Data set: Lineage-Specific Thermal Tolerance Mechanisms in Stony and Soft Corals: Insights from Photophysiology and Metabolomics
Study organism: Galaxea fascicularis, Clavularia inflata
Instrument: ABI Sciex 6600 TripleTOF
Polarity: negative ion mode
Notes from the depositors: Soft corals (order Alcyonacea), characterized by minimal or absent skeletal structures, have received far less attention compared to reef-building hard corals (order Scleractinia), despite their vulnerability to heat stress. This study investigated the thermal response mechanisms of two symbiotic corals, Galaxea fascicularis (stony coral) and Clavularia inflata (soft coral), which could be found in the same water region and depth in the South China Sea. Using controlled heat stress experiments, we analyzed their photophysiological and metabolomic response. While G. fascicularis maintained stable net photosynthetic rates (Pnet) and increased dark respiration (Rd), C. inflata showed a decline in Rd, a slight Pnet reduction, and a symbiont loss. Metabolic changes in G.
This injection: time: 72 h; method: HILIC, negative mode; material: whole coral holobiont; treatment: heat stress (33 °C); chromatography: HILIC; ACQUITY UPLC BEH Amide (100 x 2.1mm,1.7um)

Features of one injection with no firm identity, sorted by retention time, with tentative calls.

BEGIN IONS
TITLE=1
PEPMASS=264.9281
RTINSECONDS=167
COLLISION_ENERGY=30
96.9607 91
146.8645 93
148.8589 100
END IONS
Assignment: Likely inorganic or metal-containing ion. A better scan would help confirm this. (p = 0.78) The spectrum may be mixed.

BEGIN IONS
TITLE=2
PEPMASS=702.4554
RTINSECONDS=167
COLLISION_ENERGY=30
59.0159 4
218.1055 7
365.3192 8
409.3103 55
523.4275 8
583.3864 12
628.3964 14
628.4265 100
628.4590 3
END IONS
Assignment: C40H64NO9-; most likely C38H61NO7 as [M+CH3COO]-. No structure assigned.

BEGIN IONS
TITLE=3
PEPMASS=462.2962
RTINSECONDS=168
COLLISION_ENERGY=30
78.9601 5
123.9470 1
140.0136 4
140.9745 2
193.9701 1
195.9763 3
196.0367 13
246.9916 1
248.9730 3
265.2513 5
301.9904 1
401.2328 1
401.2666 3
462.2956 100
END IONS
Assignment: Composition C23H45NO6P-; not identified further.

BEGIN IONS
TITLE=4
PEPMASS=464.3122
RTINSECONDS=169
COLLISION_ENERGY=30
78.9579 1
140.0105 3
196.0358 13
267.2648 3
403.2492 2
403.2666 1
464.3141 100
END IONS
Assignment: Tentative formulas, best first: C25H42N3O5- (score 0.20, explains 64%). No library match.

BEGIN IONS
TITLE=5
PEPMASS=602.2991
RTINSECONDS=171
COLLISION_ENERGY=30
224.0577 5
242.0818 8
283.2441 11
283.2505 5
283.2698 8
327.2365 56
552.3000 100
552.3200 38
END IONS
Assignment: Ion formula probably C30H50ClNO7P-. A better scan would help confirm this.

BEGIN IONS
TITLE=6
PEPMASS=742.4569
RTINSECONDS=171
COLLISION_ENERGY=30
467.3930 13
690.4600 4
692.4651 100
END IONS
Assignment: Ion formula probably C40H70ClNO7P-. A better scan would help confirm this.

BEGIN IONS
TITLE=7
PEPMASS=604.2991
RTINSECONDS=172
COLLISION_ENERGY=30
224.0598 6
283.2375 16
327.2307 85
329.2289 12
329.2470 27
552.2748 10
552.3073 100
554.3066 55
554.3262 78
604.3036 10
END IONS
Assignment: A weak lead: LPC 22:6, C30H50NO7P, [M+Cl]-. What was isolated is the M+2 isotope of that ion. (p = 0.51)

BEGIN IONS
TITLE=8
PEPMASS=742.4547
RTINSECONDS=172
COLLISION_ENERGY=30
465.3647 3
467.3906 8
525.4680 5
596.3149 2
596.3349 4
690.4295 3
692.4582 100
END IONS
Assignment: Ion formula probably C40H70ClNO7P-.

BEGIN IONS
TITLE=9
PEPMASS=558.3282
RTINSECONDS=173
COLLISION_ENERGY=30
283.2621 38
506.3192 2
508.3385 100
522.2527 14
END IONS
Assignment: A weak lead: LPC 18:0, C26H54NO7P, [M+Cl]-. (p = 0.66).
Peak assignments: 283.2621 C18H35O2-

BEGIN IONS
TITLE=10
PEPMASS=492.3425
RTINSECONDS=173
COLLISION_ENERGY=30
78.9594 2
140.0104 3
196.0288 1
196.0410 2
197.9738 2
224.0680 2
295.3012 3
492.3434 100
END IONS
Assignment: A weak lead: LPE O-20:1, C25H52NO6P, [M-H]-. (p = 0.51).
Peak assignments: 78.9594 O3P- | 196.0288 C9H9O3P-• | 224.0680 C7H15NO5P- | 295.3012 C20H39O- | 492.3434 precursor

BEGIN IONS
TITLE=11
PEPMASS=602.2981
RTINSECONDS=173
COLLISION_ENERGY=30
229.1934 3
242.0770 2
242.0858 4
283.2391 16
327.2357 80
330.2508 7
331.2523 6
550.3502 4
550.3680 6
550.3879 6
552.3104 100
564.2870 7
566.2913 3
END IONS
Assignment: Composition C30H50ClNO7P-; not identified further. A better scan would help confirm this.

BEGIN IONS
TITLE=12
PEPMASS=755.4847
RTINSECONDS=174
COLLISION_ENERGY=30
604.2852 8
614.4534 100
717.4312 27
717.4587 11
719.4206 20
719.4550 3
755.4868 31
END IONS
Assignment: Tentative formulas, best first: C42H72ClO9- (score 0.12, explains 36%). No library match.

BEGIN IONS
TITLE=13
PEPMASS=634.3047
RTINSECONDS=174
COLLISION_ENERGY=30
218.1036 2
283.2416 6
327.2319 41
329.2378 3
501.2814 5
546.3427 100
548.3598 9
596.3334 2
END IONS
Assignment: Tentative formulas, best first: C33H50NO7P2- (score 0.71, explains 95%). If right, neutral C33H51NO7P2, [M-H]-. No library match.

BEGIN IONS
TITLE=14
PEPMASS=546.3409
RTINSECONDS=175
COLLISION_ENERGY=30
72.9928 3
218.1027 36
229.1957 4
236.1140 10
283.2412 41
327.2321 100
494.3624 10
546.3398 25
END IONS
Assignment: Tentative formulas, best first: C31H48NO7- (score 0.82, explains 83%). If right, neutral C31H49NO7, [M-H]-. Under C31H48NO7-: fragment formulas: 327.2321 C22H31O2-, 283.2412 C21H31-, 236.1140 C9H18NO6-, 218.1027 C9H16NO5-. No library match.

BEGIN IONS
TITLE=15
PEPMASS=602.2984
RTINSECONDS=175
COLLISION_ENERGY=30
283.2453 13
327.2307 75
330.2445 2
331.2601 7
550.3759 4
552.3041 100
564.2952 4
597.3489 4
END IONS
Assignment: Composition C30H50ClNO7P-; not identified further. A better scan would help confirm this.

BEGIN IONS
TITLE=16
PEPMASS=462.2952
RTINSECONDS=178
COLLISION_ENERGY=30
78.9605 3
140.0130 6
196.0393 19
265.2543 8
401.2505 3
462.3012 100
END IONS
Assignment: Composition C23H45NO6P-; not identified further.

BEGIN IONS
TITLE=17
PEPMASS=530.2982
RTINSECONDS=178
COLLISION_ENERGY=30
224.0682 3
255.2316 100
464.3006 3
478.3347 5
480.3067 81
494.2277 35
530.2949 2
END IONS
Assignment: Probably LPC 16:0, C24H50NO7P, as [M+Cl]-. (p = 0.79).
Peak assignments: 255.2316 C16H31O2- | 530.2949 precursor

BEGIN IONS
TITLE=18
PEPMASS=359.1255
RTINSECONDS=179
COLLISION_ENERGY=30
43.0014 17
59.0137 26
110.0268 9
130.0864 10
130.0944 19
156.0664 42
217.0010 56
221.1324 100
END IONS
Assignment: Small ions: 59.0137 C2H3O2-. Tentative formulas, best first: C18H19N2O6- (score 0.15, explains 74%). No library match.

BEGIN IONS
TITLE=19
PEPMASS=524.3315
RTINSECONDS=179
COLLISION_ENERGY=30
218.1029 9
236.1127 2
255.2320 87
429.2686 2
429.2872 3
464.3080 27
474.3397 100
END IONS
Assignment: Composition C25H51NO8P-; not identified further. Another ion of the same compound would help confirm this.

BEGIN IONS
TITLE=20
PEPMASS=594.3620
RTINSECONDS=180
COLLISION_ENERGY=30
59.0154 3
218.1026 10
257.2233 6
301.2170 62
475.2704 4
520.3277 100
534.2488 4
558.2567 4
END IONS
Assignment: Tentative formulas, best first: C32H52NO9- (score 0.73, explains 72%). If right, neutral C32H53NO9, [M-H]-. Under C32H52NO9-: fragments: 520.3277 C29H46NO7-, 475.2704 C27H39O7-, 301.2170 C20H29O2-, 218.1026 C9H16NO5-. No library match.

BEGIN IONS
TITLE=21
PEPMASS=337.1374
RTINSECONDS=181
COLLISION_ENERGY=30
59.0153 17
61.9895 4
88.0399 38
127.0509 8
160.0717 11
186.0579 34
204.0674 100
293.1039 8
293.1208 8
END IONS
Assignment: C16H21N2O6-; most likely C16H22N2O6 as [M-H]-. No structure assigned. Class: Carboxylic acids and derivatives. A better scan would help confirm this. (p = 0.91).
Peak assignments: 88.0399 C3H6NO2- | 127.0509 C5H7N2O2- | 204.0674 C11H10NO3- | 293.1039 C15H17O6-
Candidates for C16H22N2O6 [M-H]-, with the chance of each: CC(NC(=O)C(NC(=O)C(O)Cc1ccccc1)C(C)O)C(=O)O (in silico) (0.17) | not listed (0.83)

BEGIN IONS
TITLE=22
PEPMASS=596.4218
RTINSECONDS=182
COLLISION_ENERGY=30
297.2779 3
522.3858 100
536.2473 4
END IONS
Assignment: Tentative formulas, best first: C30H64NO6P2- (score 0.10, explains 81%). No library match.

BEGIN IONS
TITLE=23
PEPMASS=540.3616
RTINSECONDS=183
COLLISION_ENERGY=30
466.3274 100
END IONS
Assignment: Ion formula probably C26H55NO8P-. Class: Glycerophospholipids. A better scan would help confirm this. (p = 0.73).
Peak assignments: 466.3274 C23H49NO6P-

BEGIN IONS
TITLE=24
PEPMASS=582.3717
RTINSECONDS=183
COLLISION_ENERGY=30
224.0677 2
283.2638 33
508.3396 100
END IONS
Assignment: Probably LPC 18:0, C26H54NO7P, as [M+CH3COO]-. (p = 0.80).
Peak assignments: 283.2638 C18H35O2- | 508.3396 C25H51NO7P-

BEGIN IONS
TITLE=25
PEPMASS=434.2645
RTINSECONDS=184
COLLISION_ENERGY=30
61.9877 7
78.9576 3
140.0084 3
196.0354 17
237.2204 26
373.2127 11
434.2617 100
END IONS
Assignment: Tentative formulas, best first: C23H36N3O5- (score 0.24, explains 81%). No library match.
